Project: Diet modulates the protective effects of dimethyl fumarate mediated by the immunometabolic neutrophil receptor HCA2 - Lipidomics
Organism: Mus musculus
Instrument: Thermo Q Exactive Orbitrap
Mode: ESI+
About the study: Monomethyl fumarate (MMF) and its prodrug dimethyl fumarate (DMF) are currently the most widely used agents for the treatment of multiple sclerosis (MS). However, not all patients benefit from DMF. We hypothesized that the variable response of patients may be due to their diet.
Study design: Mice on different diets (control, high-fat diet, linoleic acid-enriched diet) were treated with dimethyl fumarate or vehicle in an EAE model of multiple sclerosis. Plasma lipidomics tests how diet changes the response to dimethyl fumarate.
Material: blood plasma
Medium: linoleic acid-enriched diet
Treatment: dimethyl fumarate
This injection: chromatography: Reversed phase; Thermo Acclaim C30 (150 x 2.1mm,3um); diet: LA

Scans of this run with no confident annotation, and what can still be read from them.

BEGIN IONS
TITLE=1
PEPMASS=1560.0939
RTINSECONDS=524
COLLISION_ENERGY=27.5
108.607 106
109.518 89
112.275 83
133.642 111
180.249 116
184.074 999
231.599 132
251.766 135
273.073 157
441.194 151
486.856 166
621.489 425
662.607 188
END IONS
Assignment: Best ion formula, uncertain: C88H157N2O16P2+. Another ion of the same compound would help confirm this. Much of the strong signal is not assigned to this ion.

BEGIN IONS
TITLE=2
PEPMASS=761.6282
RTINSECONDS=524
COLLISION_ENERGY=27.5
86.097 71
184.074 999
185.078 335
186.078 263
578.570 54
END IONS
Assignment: Probably PC O-35:1, C43H86NO7P, as [M+H]+. The selected precursor is its M+1 isotope peak. The spectrum may be mixed.

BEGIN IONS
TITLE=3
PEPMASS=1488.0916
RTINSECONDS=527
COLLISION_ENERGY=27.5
184.074 999 C5H15NO4P+
END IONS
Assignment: Best ion formula, uncertain: C82H157N2O16P2+.

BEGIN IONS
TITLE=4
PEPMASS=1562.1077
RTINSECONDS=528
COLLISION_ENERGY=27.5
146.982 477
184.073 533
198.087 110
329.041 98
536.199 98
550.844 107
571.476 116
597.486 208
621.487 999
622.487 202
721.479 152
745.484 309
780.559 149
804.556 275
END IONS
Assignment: Best ion formula, uncertain: C86H160N2NaO16P2+. Another ion of the same compound would help confirm this. Much of the strong signal is not assigned to this ion.

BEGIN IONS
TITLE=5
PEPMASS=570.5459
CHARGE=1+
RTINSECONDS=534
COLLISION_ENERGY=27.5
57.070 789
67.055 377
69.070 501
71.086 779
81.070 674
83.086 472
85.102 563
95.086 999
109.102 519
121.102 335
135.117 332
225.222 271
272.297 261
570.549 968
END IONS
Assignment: Formula candidates: C35H72NO4+ 0.85. Assuming C35H72NO4+: peaks explained: 272.297 C17H38NO+, 225.222 C15H29O+, 135.117 C10H15+, 121.102 C9H13+, 109.102 C8H13+, 95.086 C7H11+, 85.102 C6H13+, 83.086 C6H11+, 81.070 C6H9+, 71.086 C5H11+, 69.070 C5H9+, 67.055 C5H7+, 57.070 C4H9+.

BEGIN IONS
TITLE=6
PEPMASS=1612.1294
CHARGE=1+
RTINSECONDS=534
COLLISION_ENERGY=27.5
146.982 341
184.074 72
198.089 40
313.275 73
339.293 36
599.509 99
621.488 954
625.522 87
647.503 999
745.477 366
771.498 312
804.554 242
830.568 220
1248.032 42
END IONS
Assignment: Best ion formula, uncertain: C92H161N2O16P2+. Another ion of the same compound would help confirm this. Much of the strong signal is not assigned to this ion.

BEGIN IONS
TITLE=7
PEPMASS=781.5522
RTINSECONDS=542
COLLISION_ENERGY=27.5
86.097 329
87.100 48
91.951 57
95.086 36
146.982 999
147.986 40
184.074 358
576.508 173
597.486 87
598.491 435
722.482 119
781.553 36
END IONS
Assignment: Probably PC 34:2, C42H80NO8P, as [M+Na]+. The selected precursor is its M+1 isotope peak.

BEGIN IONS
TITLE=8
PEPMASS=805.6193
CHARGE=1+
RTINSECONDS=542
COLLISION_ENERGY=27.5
86.097 68 C5H12N+
184.074 999
622.489 33
END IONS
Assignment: Best ion formula, uncertain: C45H87N2NaO6P+. The call may need more than this one scan.

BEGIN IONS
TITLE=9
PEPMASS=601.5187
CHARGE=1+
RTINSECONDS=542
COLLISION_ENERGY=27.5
57.070 731 C4H9+
67.055 425 C5H7+
69.070 263 C5H9+
71.086 621 C5H11+
79.055 259 C6H7+
81.070 671 C6H9+
83.086 362 C6H11+
85.101 481 C6H13+
93.070 504 C7H9+
95.086 848 C7H11+
107.086 324 C8H11+
109.102 427 C8H13+
121.102 336 C9H13+
313.274 999 C19H37O3+
END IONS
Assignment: Likely formula C39H70O5 ([M+H-H2O]+, ion C39H69O4+). Likely class: Glycerolipids.

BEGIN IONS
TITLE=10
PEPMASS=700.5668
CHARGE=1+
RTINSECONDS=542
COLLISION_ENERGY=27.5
91.953 430
115.851 158
264.270 999 C18H34N+
432.893 147
499.724 148
END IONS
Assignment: Best ion formula, uncertain: C40H78NO8+. This scan alone may not settle the call.

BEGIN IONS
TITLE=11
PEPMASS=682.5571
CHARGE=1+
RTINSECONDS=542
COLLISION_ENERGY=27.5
252.269 98 C17H34N+
264.269 999 C18H34N+
282.280 78 C18H36NO+
END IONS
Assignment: Probably HexCer 34:1;O2, C40H77NO8, as [M+H-H2O]+.

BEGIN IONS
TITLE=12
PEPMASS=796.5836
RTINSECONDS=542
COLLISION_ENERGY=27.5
86.097 91 C5H12N+
91.951 137
162.956 83
184.074 999 C5H15NO4P+
END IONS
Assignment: Best ion formula, uncertain: C45H83NO8P+. Likely class: Glycerophospholipids.

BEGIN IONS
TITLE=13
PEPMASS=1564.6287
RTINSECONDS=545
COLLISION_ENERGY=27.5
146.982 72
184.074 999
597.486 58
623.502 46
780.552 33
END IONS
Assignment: Likely multiply charged ion. Another ion of the same compound would help confirm this.

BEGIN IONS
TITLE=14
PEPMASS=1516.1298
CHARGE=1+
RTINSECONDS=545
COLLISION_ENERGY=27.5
184.074 999 C5H15NO4P+
758.570 46
END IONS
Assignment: Lipid PC 34:2 (C42H80NO8P, [2M+H]+); chains and positions are not fixed. Another ion of the same compound would help confirm this.

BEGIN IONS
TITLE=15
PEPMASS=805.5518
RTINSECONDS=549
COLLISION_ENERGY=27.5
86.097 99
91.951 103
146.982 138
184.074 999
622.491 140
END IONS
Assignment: Best ion formula, uncertain: C44H80NNaO8P+. Likely class: Glycerophospholipids. The selected precursor is its M+1 isotope peak. The spectrum may be mixed.

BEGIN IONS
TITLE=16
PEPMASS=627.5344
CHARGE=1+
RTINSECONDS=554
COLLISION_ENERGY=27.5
57.070 335 C4H9+
67.055 679 C5H7+
69.070 536 C5H9+
81.070 806 C6H9+
83.086 513 C6H11+
91.951 339
93.070 729 C7H9+
95.086 990 C7H11+
97.102 443 C7H13+
107.086 510 C8H11+
109.102 540 C8H13+
121.102 584 C9H13+
135.117 451 C10H15+
339.290 999 C21H39O3+
END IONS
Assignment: Best ion formula, uncertain: C41H71O4+.

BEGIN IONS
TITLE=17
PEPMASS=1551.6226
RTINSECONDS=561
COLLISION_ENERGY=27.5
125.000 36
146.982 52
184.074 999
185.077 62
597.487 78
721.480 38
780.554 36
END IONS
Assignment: Likely multiply charged ion. Another ion of the same compound would help confirm this.

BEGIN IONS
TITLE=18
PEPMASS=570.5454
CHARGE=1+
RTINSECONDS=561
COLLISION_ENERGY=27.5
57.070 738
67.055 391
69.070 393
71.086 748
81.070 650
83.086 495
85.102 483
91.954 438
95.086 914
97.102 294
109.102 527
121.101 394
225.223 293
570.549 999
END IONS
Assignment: Formula candidates: C35H72NO4+ 0.75. Assuming C35H72NO4+: peaks explained: 225.223 C15H29O+, 121.101 C9H13+, 109.102 C8H13+, 97.102 C7H13+, 95.086 C7H11+, 85.102 C6H13+, 83.086 C6H11+, 81.070 C6H9+, 71.086 C5H11+, 69.070 C5H9+, 67.055 C5H7+, 57.070 C4H9+.

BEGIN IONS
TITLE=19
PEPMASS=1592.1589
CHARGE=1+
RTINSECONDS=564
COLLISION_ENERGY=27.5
125.000 31
146.982 114
184.074 999 C5H15NO4P+
623.502 112
624.508 85
747.489 53
748.501 58
806.573 33
807.573 45
808.588 33
END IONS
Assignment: Best ion formula, uncertain: C90H165N2O16P2+.

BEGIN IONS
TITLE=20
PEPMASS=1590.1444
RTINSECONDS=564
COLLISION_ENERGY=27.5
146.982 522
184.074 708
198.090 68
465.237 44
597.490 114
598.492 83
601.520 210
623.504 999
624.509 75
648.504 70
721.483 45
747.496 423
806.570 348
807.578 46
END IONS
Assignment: Best ion formula, uncertain: C88H164N2NaO16P2+. Another ion of the same compound would help confirm this. Much of the strong signal is not assigned to this ion.

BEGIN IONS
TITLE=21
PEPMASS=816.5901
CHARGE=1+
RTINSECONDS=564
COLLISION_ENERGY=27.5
86.097 46 C5H12N+
91.954 42
184.074 999
END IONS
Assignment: Best ion formula, uncertain: C46H84NNaO7P+. Likely class: Glycerophospholipids.

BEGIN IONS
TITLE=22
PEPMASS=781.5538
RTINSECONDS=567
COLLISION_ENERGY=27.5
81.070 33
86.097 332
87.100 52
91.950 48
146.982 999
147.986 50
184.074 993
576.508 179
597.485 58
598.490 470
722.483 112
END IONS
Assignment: Neutral losses: C3H9N to 722.483. Small ions: 86.097 C5H12N+.

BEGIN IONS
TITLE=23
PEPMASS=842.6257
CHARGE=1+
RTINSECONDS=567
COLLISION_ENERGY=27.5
86.097 40 C5H12N+
184.074 999 C5H15NO4P+
END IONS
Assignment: Best ion formula, uncertain: C47H89NO9P+.

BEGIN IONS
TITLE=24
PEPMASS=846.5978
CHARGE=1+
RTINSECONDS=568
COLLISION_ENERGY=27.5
86.097 58 C5H12N+
184.074 999 C5H15NO4P+
END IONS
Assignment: Best ion formula, uncertain: C49H85NO8P+. This scan alone may not settle the call.

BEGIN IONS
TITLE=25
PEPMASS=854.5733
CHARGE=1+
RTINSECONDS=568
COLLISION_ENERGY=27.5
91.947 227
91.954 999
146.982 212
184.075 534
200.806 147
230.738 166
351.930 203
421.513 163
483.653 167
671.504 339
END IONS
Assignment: Best ion formula, uncertain: C48H82NNaO8P+. Another ion of the same compound would help confirm this. Much of the strong signal is not assigned to this ion.

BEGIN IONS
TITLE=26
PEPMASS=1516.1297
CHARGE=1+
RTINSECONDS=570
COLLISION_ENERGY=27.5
184.074 999 C5H15NO4P+
END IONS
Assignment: Probably PC 34:2, C42H80NO8P, as [2M+H]+. Another ion of the same compound would help confirm this.

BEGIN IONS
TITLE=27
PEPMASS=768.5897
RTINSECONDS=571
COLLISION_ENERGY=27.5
86.097 68 C5H12N+
91.950 40
146.982 119
184.074 999 C5H15NO4P+
585.488 52 C38H65O4+
END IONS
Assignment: Best ion formula, uncertain: C44H83NO7P+. Likely class: Glycerophospholipids.

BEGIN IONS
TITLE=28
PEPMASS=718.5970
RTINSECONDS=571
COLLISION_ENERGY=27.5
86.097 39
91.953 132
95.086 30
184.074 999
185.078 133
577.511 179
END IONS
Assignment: Probably SM 35:1;O2, C40H81N2O6P, as [M+H]+. The selected precursor is its M+1 isotope peak.

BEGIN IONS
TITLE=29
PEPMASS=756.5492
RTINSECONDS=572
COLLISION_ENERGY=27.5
86.097 45 C5H12N+
184.074 999 C5H15NO4P+
185.078 349
186.078 282
187.082 40
END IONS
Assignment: Likely formula C42H78NO8P ([M+H]+, ion C42H79NO8P+). Likely class: Glycerophospholipids. This scan alone may not settle the call. The spectrum may be mixed.
